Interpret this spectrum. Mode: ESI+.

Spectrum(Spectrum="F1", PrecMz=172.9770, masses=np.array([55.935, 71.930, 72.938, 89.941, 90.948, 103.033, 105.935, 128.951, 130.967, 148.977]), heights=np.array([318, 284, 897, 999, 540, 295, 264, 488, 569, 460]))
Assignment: Reads as inorganic or metal-containing ion. (p = 0.80). RT 1011 s. CE 30.

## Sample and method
Organism or sample type: Homo sapiens
Instrument: Thermo Q Exactive Orbitrap
Sample metadata: strain: T24 bladder cancer cell line; material: cultured cells; method: positive mode, reversed phase; treatment: normoxia (control); time: 24 h; chromatography: Reversed phase; Acquity UPLC HSS T3 (150 x 2.1mm,1.8um)
Data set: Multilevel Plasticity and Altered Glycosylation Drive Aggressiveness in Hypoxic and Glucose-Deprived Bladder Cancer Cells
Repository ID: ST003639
